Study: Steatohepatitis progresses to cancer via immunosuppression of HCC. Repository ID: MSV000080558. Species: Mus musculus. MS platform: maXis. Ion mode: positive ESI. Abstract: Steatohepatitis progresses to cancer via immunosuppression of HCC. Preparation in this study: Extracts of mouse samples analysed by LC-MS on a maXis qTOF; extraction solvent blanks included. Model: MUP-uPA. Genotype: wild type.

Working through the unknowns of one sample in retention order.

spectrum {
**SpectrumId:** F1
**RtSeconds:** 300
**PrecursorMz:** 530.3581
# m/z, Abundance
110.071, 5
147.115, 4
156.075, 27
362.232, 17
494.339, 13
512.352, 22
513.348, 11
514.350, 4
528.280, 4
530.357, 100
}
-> [M+H]+ of C30H47N3O5; a weak lead is His-CDCA, CC(CCC(=O)NC(Cc1cnc[nH]1)C(=O)O)C1CCC2C3C(O)CC4CC(O)CCC4(C)C3CCC12C or something close to it.
Assigned peaks: m/z 110.071 C5H8N3+; m/z 147.115 C11H15+; m/z 156.075 C6H10N3O2+; m/z 362.232 C21H32NO4+; m/z 494.339 C30H44N3O3+; m/z 530.357 precursor
Ranked candidates for C30H47N3O5 [M+H]+: His-CDCA, CC(CCC(=O)NC(Cc1cnc[nH]1)C(=O)O)C1CCC2C3C(O)CC4CC(O)CCC4(C)C3CCC12C (21%); His-DCA, CC(CCC(=O)NC(Cc1cnc[nH]1)C(=O)O)C1CCC2C3CCC4CC(O)CCC4(C)C3CC(O)C12C (9%); other (70%)

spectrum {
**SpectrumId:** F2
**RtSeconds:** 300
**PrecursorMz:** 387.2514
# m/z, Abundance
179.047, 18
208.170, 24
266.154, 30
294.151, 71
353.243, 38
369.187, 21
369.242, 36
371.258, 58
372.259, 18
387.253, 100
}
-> Best ion formula, uncertain: C24H35O4+. May be an in-source fragment.

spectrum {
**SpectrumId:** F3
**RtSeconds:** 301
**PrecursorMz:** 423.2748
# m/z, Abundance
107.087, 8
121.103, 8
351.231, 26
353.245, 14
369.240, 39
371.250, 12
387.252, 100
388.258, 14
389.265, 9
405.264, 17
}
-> Likely formula C24H38O6 ([M+H]+, ion C24H39O6+). Class: Steroids and steroid derivatives.
Assigned peaks: m/z 351.231 C24H31O2+; m/z 369.240 C24H33O3+; m/z 387.252 C24H35O4+; m/z 405.264 C24H37O5+
Ranked candidates for C24H38O6 [M+H]+: CC(CCC(=O)O)C1CCC2C3C(=O)C(O)C4CC(O)CCC4(C)C3CC(O)C12C (8%); CC(CCC(=O)O)C1CCC2C3C(O)CC4CC(O)CCC4(C)C3C(=O)C(O)C12C (4%); other (88%)

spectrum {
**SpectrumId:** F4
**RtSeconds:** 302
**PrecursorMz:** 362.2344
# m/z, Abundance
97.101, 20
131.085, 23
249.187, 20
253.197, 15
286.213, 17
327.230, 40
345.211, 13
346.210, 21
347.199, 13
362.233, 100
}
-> Low-mass fragments fit 131.085 C10H11+, 97.101 C7H13+. Formula: undetermined. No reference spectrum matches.

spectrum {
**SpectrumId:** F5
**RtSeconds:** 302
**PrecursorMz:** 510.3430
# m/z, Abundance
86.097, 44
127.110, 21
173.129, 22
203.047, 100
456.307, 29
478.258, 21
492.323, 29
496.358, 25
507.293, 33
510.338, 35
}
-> The ion is C28H48NO7+. A better scan would help confirm this.

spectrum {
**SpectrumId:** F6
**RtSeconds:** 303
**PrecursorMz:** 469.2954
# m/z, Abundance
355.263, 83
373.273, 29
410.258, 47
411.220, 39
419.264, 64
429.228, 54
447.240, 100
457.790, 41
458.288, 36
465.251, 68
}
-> Formula: undetermined. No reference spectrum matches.

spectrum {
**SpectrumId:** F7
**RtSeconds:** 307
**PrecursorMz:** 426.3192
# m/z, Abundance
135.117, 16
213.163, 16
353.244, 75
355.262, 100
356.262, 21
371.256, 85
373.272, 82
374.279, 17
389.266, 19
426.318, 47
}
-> [M+NH4]+ of C24H40O5; a weak lead is cholic acid, CC(CCC(=O)O)C1CCC2C3C(O)CC4CC(O)CCC4(C)C3CC(O)C12C or something close to it. Class: Steroids and steroid derivatives.
Assigned peaks: m/z 135.117 C10H15+; m/z 213.163 C16H21+; m/z 355.262 C24H35O2+; m/z 373.272 C24H37O3+; m/z 426.318 precursor
Ranked candidates for C24H40O5 [M+NH4]+: cholic acid, CC(CCC(=O)O)C1CCC2C3C(O)CC4CC(O)CCC4(C)C3CC(O)C12C (36%); 1,3,12-Trihydroxycholan-24-oic acid, CC(CCC(=O)O)C1CCC2C3CCC4CC(O)CC(O)C4(C)C3CC(O)C12C (5%); other (59%)

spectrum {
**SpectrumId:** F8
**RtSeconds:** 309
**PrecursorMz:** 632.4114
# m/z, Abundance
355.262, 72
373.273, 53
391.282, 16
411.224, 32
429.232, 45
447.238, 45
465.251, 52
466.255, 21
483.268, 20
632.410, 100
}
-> Best ion formula, uncertain: C36H58NO8+. A better scan would help confirm this.
Assigned peaks: m/z 355.262 C24H35O2+; m/z 373.273 C24H37O3+; m/z 391.282 C24H39O4+; m/z 447.238 C25H35O7+; m/z 632.410 precursor

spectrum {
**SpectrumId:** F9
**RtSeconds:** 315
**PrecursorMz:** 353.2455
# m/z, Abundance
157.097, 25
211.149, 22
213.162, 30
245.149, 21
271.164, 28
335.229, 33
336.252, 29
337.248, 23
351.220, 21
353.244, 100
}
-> Best ion formula, uncertain: C24H33O2+.

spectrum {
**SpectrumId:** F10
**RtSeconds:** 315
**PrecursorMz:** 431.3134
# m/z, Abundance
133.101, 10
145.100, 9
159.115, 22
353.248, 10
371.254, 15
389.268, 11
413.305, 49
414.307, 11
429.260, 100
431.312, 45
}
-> Best ion formula, uncertain: C27H43O4+.
Assigned peaks: m/z 133.101 C10H13+; m/z 145.100 C11H13+; m/z 159.115 C12H15+; m/z 353.248 C24H33O2+; m/z 371.254 C24H35O3+; m/z 389.268 C24H37O4+; m/z 413.305 C27H41O3+; m/z 431.312 precursor

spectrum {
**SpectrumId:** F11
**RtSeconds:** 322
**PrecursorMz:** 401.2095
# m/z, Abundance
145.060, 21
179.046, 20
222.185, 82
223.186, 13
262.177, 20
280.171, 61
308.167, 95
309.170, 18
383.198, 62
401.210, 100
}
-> Likely formula C19H32N2O5S ([M+H]+, ion C19H33N2O5S+).
Assigned peaks: m/z 145.060 C5H9N2O3+; m/z 179.046 C8H7N2O3+; m/z 222.185 C14H24NO+; m/z 262.177 C16H24NO2+; m/z 280.171 C16H26NOS+; m/z 308.167 C17H26NO2S+; m/z 383.198 C19H31N2O4S+; m/z 401.210 precursor

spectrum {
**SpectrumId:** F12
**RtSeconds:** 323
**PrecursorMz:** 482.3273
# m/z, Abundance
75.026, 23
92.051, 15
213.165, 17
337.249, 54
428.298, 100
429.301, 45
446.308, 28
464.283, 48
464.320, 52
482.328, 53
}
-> [M+H]+ of C27H47NO4S; a weak lead is CSCCNC(=O)CCC(C)C1CCC2C3C(O)CC4CC(O)CCC4(C)C3CC(O)C12C or something close to it. Class: Steroids and steroid derivatives. A better scan would help confirm this.
Assigned peaks: m/z 75.026 C3H7S+; m/z 337.249 C24H33O+; m/z 428.298 C27H42NOS+; m/z 446.308 C27H44NO2S+; m/z 464.320 C27H46NO3S+; m/z 482.328 precursor
Ranked candidates for C27H47NO4S [M+H]+: CSCCNC(=O)CCC(C)C1CCC2C3C(O)CC4CC(O)CCC4(C)C3CC(O)C12C (37%); CSCCNC(=O)CCC(C)C1CCC2C3C(O)C(O)C4CC(O)CCC4(C)C3CCC12C (11%); other (52%)

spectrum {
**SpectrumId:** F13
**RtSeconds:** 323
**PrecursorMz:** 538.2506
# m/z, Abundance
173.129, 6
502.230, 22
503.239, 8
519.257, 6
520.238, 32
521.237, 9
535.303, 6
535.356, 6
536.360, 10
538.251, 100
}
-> Neutral losses: H2O to 520.238, 2 H2O to 502.230. Formula: undetermined. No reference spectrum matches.

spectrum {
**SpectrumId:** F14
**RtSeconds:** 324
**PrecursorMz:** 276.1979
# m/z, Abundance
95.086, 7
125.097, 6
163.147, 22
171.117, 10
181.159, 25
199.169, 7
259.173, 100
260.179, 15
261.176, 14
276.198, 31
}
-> Best ion formula, uncertain: C14H30NO2S+.
Assigned peaks: m/z 95.086 C7H11+; m/z 163.147 C12H19+; m/z 181.159 C12H21O+; m/z 199.169 C12H23O2+; m/z 259.173 C14H27O2S+; m/z 276.198 precursor

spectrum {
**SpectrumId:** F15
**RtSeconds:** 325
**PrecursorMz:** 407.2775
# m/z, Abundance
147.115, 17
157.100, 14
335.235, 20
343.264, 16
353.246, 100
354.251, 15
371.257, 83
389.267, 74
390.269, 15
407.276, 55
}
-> [M+H]+ of C24H38O5; probably 3-alpha-7-beta-12-keto, CC(CCC(=O)O)C1CCC2C3C(O)CC4CC(O)CCC4(C)C3CC(=O)C12C or a near isomer.
Assigned peaks: m/z 147.115 C11H15+; m/z 157.100 C12H13+; m/z 335.235 C24H31O+; m/z 343.264 C23H35O2+; m/z 353.246 C24H33O2+; m/z 371.257 C24H35O3+; m/z 389.267 C24H37O4+; m/z 407.276 precursor
Ranked candidates for C24H38O5 [M+H]+: 3-alpha-7-beta-12-keto, CC(CCC(=O)O)C1CCC2C3C(O)CC4CC(O)CCC4(C)C3CC(=O)C12C (17%); CC(CCC(=O)O)C1CCC2C3C(=O)CC4CC(O)CCC4(C)C3C(O)CC12C (9%); 3alpha,12beta-Dihydroxy-11-oxo-5beta-cholan-24-oic Acid, CC(CCC(=O)O)C1CCC2C3CCC4CC(O)CCC4(C)C3C(=O)C(O)C12C (8%); CC(CCC(=O)O)C1CC(=O)C2C3CCC4CC(O)CCC4(C)C3CC(O)C12C (3%); other (63%)

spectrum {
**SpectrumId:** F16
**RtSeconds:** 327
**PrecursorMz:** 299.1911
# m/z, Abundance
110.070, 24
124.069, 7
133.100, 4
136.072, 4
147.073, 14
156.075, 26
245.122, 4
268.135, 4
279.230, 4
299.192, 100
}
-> Formula: undetermined. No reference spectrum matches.

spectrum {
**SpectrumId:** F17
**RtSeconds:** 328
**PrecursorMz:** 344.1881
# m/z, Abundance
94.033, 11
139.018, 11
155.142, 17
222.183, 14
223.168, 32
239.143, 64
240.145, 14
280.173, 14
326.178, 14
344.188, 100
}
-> Best ion formula, uncertain: C17H30NO4S+. A better scan would help confirm this.
Assigned peaks: m/z 94.033 C2H8NOS+; m/z 155.142 C10H19O+; m/z 222.183 C14H24NO+; m/z 223.168 C14H23O2+; m/z 280.173 C16H26NOS+; m/z 326.178 C17H28NO3S+; m/z 344.188 precursor

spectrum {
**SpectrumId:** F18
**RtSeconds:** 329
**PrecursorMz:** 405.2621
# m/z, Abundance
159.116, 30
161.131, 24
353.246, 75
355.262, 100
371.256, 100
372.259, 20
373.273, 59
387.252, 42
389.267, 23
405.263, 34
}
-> The ion is C24H37O5+.

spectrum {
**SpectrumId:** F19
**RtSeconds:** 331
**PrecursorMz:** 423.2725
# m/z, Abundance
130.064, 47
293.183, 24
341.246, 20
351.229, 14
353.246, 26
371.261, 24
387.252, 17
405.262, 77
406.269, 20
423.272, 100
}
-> The ion is C24H39O6+. A better scan would help confirm this.
Assigned peaks: m/z 341.246 C23H33O2+; m/z 351.229 C24H31O2+; m/z 387.252 C24H35O4+; m/z 405.262 C24H37O5+; m/z 423.272 precursor
Ranked candidates for C24H38O6 [M+H]+: CC(CCC(=O)O)C1CCC2C(C(=O)O)C(C3(C)CCCCC3C(=O)O)CCC12C (4%); CC(CCC(=O)O)C1CCC2C3C(O)CC4CC(O)CCC4(C)C3(O)CC(=O)C12C (3%); CC(CCC(=O)O)C1CCC2C3C(O)CC4CC(O)CCC4(C)C3C(=O)C(O)C12C (3%); other (90%)

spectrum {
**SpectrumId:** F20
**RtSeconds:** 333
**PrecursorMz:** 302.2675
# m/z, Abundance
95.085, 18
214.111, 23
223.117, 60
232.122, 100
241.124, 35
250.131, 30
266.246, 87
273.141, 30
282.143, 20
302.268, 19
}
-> Best ion formula, uncertain: C17H36NO3+. A better scan would help confirm this. Some main peaks are unassigned, so the spectrum may be mixed.

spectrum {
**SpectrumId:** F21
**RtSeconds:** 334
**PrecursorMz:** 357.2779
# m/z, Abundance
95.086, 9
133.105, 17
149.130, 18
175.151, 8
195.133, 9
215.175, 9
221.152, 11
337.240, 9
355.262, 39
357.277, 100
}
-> Best ion formula, uncertain: C24H37O2+.

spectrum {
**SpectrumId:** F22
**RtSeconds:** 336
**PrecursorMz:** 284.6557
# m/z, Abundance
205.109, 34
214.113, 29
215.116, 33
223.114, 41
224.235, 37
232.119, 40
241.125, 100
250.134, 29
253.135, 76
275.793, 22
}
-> Formula: undetermined. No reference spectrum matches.

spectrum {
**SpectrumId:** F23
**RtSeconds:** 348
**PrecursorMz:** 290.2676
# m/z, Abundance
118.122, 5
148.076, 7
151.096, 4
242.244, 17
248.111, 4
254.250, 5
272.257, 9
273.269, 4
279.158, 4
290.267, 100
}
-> Best ion formula, uncertain: C16H36NO3+. A better scan would help confirm this.

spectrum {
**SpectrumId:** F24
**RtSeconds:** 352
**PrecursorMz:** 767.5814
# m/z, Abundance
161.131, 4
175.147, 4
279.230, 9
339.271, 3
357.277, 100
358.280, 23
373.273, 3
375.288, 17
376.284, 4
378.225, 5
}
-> [M+H]+ of C48H78O7; a weak lead is CC(CCC(=O)OC1CCC2(C)C(CCC3C2CC(O)C2(C)C(C(C)CCC(=O)O)CCC32)C1)C1CCC2C3CCC4CC(O)CCC4(C)C3CC(O)C12C or something close to it.
Assigned peaks: m/z 161.131 C12H17+; m/z 279.230 C18H31O2+; m/z 357.277 C24H37O2+; m/z 375.288 C24H39O3+
Ranked candidates for C48H78O7 [M+H]+: CC(CCC(=O)OC1CCC2(C)C(C1)CC(O)C1C2CCC2(C)C(C(C)CCC(=O)O)CCC12)C1CCC2C3C(O)CC4CC(O)CCC4(C)C3CCC12C (12%); CC(CCC(=O)OC1CCC2(C)C(CCC3C2CC(O)C2(C)C(C(C)CCC(=O)O)CCC32)C1)C1CCC2C3CCC4CC(O)CCC4(C)C3CC(O)C12C (8%); CC(CCC(=O)O)C1CCC2C3C(O)CC4CC(OC(=O)CCC(C)C5CCC6C7CCC8CC(O)CCC8(C)C7CC(O)C56C)CCC4(C)C3CCC12C (3%); CC(CCC(=O)OC1CCC2(C)C(C1)CC(O)C1C2CCC2(C)C(C(C)CCC(=O)O)CCC12)C1CCC2C3CC(O)C4CC(O)CCC4(C)C3CCC12C (3%); CC(CCC(=O)OC1CC2CC(O)CCC2(C)C2CCC3(C)C(C(C)CCC(=O)O)CCC3C12)C1CCC2C3C(O)CC4CC(O)CCC4(C)C3CCC12C (3%); other (71%)

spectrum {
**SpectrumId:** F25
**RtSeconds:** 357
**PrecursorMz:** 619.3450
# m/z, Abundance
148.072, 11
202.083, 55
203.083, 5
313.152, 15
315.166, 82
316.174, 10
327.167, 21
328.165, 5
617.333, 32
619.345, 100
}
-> Tentatively Stercobilinogen, CCC1C(=O)NC(Cc2[nH]c(Cc3[nH]c(CC4NC(=O)C(C)C4CC)c(C)c3CCC(=O)O)c(CCC(=O)O)c2C)C1C (C33H48N4O6, [M+Na]+). Class: Tetrapyrroles and derivatives.
Ranked candidates for C33H48N4O6 [M+Na]+: Stercobilinogen, CCC1C(=O)NC(Cc2[nH]c(Cc3[nH]c(CC4NC(=O)C(C)C4CC)c(C)c3CCC(=O)O)c(CCC(=O)O)c2C)C1C (66%); other (34%)

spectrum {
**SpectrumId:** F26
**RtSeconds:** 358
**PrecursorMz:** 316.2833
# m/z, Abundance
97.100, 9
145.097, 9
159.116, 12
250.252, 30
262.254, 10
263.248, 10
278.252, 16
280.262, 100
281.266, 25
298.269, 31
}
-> Best ion formula, uncertain: C18H38NO3+.
Assigned peaks: m/z 97.100 C7H13+; m/z 159.116 C12H15+; m/z 250.252 C17H32N+; m/z 262.254 C18H32N+; m/z 280.262 C18H34NO+

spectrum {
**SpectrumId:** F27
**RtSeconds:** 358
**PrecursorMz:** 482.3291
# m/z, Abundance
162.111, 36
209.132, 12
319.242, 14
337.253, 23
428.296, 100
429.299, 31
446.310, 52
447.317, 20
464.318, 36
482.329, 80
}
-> [M+H]+ of C27H47NO4S; a weak lead is CSCCNC(=O)CCC(C)C1CCC2C3C(O)CC4CC(O)CCC4(C)C3CC(O)C12C or something close to it. Class: Steroids and steroid derivatives.
Assigned peaks: m/z 162.111 C7H16NO3+; m/z 209.132 C16H17+; m/z 428.296 C27H42NOS+; m/z 446.310 C27H44NO2S+; m/z 464.318 C27H46NO3S+; m/z 482.329 precursor
Ranked candidates for C27H47NO4S [M+H]+: CSCCNC(=O)CCC(C)C1CCC2C3C(O)CC4CC(O)CCC4(C)C3CC(O)C12C (41%); CSCCNC(=O)CCC(C)C1CCC2C3C(O)C(O)C4CC(O)CCC4(C)C3CCC12C (12%); other (47%)

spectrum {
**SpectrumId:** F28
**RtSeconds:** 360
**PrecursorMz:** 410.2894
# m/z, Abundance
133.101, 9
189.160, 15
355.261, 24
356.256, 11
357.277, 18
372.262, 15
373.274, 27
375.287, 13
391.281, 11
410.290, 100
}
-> Best ion formula, uncertain: C23H40NO5+. A better scan would help confirm this.

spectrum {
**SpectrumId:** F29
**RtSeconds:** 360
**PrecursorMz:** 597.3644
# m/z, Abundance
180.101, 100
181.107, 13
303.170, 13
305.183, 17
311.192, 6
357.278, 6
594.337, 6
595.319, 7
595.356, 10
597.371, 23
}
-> Tentatively Stercobilinogen, CCC1C(=O)NC(Cc2[nH]c(Cc3[nH]c(CC4NC(=O)C(C)C4CC)c(C)c3CCC(=O)O)c(CCC(=O)O)c2C)C1C (C33H48N4O6, [M+H]+). Class: Tetrapyrroles and derivatives. A better scan would help confirm this.
Assigned peaks: m/z 180.101 C10H14NO2+; m/z 303.170 C17H23N2O3+; m/z 357.278 C24H37O2+
Ranked candidates for C33H48N4O6 [M+H]+: Stercobilinogen, CCC1C(=O)NC(Cc2[nH]c(Cc3[nH]c(CC4NC(=O)C(C)C4CC)c(C)c3CCC(=O)O)c(CCC(=O)O)c2C)C1C (67%); other (33%)

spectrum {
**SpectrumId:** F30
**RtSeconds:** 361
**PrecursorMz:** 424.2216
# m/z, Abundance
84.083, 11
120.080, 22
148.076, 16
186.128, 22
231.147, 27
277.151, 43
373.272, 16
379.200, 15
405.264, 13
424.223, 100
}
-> Best ion formula, uncertain: C24H30N3O4+.
Assigned peaks: m/z 120.080 C8H10N+; m/z 148.076 C9H10NO+; m/z 186.128 C13H16N+; m/z 231.147 C14H19N2O+; m/z 277.151 C15H21N2O3+; m/z 379.200 C23H27N2O3+; m/z 424.223 precursor
Ranked candidates for C24H29N3O4 [M+H]+: NC(Cc1ccccc1)C(=O)N1CCC(C(=O)NC(Cc2ccccc2)C(=O)O)CC1 (39%); other (61%)

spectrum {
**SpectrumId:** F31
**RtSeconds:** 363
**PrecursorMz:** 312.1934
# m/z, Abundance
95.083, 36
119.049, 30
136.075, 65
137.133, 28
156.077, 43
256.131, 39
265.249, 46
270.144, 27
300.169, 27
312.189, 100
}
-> Neutral losses: C4H8 to 256.131. Low-mass fragments fit 137.133 C10H17+. Formula: undetermined. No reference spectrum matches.

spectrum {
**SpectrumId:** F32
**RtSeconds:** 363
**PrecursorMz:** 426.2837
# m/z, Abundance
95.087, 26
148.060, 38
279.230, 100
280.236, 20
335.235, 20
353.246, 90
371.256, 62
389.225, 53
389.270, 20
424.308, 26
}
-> Best ion formula, uncertain: C23H40NO6+. A better scan would help confirm this. Some main peaks are unassigned, so the spectrum may be mixed.

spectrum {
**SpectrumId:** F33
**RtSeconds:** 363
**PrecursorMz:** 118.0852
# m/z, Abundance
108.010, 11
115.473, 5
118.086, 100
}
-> The ion is C5H12NO2+. A better scan would help confirm this.

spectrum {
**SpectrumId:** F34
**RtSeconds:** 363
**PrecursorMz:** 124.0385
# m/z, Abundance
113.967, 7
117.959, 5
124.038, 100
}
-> The ion is C6H6NO2+. A better scan would help confirm this.
